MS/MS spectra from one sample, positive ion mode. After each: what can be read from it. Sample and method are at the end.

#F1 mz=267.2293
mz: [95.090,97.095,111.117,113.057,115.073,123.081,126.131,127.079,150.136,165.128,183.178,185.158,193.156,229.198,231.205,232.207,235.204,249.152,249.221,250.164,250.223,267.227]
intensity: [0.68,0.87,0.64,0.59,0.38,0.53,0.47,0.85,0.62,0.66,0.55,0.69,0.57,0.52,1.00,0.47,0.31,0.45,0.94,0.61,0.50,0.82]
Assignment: Composition C17H31O2+; not identified further. This scan alone may not settle the call. Much of the strong signal is not assigned to this ion. Elutes at 426 s.

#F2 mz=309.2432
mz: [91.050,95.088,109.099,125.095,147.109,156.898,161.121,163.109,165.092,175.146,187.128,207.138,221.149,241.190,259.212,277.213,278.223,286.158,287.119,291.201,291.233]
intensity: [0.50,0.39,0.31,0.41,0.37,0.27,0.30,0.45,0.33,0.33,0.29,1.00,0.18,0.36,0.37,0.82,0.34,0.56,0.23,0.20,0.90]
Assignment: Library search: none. Formula: undetermined. Losses from the precursor: H2O to 291.233. Fragments with one fitting formula: 165.092 C10H13O2+. Elutes at 371 s.

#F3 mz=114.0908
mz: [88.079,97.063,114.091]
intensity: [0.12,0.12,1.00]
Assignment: Composition C6H12NO+; not identified further. This scan alone may not settle the call. Elutes at 586 s.
Peak formulas, by exact mass: 97.063: C6H9O+ (NH3 lost); 114.091: C6H12NO+ (precursor)

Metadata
Organism or sample type: Homo sapiens
MS platform: maXis
Preparation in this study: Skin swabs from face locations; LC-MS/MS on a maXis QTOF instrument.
Material: facial skin swab
Time: day 1, 24 hours after first use
Treatment: Colgate facial cleanser
Study: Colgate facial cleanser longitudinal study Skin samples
Keywords: Facial cleanser, skin, temporal
